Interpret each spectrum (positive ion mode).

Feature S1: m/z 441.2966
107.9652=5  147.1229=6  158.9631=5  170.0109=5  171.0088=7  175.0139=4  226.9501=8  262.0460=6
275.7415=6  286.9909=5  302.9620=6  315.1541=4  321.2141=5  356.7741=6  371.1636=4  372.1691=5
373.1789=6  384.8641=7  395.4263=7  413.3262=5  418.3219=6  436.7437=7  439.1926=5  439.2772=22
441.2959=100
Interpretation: Best ion formula, uncertain: C26H42NaO4+. This scan alone may not settle the call. It comes off at 10.3 min.

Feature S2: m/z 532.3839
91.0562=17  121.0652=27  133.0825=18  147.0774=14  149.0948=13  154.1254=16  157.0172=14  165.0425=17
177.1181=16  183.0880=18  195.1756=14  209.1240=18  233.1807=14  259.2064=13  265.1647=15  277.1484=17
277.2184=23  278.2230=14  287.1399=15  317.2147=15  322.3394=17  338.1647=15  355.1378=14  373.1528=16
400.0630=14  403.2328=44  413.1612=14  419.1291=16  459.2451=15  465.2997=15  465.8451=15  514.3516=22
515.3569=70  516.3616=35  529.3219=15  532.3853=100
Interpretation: The ion is C28H54NO8+. This scan alone may not settle the call. It comes off at 5.4 min.

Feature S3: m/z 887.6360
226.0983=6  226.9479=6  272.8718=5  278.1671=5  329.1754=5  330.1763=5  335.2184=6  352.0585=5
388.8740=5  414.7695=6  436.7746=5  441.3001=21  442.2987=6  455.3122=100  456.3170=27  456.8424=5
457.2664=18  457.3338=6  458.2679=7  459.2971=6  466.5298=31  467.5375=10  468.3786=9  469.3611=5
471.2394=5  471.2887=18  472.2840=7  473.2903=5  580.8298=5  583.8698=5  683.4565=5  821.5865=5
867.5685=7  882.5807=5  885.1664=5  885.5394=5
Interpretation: Best ion formula, uncertain: C54H88NaO8+. This scan alone may not settle the call. (p = 0.88). It comes off at 10.7 min.
Annotated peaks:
- 469.3611: C29H50NaO3+
- 457.2664: C29H38NaO3+

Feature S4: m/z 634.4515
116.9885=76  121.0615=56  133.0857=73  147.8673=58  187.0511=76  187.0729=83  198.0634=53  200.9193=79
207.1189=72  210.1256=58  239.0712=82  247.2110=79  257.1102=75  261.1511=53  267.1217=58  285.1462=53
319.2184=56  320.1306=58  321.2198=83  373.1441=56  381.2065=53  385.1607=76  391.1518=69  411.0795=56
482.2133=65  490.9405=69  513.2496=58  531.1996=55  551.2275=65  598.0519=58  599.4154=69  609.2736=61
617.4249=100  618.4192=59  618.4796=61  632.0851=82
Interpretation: Best ion formula, uncertain: C33H64NO10+. This scan alone may not settle the call. Some main peaks are unassigned, so the spectrum may be mixed. It comes off at 6.2 min.

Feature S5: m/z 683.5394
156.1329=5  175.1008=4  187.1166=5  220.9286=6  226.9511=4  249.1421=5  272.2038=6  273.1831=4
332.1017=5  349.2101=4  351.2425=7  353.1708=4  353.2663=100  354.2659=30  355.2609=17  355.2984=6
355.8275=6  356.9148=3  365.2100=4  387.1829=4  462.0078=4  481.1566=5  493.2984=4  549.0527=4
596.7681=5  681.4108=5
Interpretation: Best ion formula, uncertain: C38H76NaO8+. This scan alone may not settle the call. (p = 0.66). It comes off at 7.9 min.

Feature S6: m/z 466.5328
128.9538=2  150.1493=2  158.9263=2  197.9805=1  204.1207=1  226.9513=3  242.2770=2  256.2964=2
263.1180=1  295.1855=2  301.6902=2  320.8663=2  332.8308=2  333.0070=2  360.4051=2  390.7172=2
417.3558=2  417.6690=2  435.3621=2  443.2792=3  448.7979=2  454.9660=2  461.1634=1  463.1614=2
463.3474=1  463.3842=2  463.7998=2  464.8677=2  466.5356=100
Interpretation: Best ion formula, uncertain: C32H68N+. This scan alone may not settle the call. It comes off at 10.0 min.

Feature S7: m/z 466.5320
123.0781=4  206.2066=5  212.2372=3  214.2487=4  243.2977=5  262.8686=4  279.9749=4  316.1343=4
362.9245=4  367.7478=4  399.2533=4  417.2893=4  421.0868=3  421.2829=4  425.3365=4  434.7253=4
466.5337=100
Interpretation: Best ion formula, uncertain: C32H68N+. This scan alone may not settle the call. It comes off at 9.5 min.

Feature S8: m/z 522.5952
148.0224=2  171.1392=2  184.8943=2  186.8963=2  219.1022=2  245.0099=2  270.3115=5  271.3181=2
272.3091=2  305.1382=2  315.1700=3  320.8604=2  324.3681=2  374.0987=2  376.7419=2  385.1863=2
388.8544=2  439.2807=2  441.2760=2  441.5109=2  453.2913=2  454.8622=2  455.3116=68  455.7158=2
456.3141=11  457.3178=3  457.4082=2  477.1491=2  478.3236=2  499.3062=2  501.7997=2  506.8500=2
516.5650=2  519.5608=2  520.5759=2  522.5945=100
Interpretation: Best ion formula, uncertain: C36H76N+. This scan alone may not settle the call. It comes off at 10.9 min.

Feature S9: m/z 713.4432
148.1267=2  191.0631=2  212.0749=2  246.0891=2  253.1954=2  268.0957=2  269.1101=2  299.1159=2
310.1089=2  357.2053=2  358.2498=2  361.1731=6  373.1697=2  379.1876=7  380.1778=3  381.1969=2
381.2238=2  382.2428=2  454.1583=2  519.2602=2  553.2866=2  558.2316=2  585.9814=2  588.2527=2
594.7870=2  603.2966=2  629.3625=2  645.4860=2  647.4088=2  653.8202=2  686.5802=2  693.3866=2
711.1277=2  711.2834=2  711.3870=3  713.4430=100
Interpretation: Best ion formula, uncertain: C36H66NaO12+. This ion alone may not settle the call. It comes off at 5.3 min.

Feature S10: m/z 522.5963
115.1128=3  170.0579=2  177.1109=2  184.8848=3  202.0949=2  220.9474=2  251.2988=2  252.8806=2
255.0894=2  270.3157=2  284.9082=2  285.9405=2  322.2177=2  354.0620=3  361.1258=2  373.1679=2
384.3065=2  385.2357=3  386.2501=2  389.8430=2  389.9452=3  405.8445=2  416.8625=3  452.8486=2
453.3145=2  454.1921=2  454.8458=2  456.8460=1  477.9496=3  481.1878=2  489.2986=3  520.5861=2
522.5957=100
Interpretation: Best ion formula, uncertain: C36H76N+. This scan alone may not settle the call. It comes off at 9.3 min.

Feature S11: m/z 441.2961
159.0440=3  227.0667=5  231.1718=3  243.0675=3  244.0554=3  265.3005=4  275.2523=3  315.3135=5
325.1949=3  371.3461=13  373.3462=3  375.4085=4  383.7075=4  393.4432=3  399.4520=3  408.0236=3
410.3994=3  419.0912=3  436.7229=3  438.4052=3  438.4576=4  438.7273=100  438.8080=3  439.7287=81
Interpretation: Best ion formula, uncertain: C26H42NaO4+. This scan alone may not settle the call. It comes off at 11.0 min.

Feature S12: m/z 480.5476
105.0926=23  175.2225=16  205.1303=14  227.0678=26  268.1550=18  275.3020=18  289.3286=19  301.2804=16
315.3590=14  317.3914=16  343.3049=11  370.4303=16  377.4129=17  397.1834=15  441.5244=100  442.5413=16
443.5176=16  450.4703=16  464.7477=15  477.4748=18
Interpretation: Best ion formula, uncertain: C33H70N+. This scan alone may not settle the call. It comes off at 11.0 min.

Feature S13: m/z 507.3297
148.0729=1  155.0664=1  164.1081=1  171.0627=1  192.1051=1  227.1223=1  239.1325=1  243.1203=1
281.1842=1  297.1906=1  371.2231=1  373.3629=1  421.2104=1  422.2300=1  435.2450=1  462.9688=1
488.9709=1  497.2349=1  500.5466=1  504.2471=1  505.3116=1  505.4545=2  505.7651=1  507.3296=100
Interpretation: Best ion formula, uncertain: C29H47O7+. This scan alone may not settle the call. It comes off at 6.3 min.

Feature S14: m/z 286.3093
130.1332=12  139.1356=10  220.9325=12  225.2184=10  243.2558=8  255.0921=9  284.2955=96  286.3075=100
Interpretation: Best ion formula, uncertain: C18H40NO+. This scan alone may not settle the call. It comes off at 8.5 min.

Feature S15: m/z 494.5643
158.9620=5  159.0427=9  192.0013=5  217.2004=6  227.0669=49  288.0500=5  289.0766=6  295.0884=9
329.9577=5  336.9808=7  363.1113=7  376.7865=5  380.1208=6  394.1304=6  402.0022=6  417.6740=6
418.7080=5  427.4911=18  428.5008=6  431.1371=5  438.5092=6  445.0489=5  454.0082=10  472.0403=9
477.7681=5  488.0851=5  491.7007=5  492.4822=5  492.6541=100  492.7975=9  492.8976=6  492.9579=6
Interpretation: Best ion formula, uncertain: C34H72N+. This scan alone may not settle the call. It comes off at 10.5 min.

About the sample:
Source: Cyanobacteria
Acquired on: maXis
Preparation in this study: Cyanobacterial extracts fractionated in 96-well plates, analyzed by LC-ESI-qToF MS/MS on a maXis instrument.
Sample metadata: method: LC-ESI-qToF MS/MS, maXis
Study: Cyanobacteria
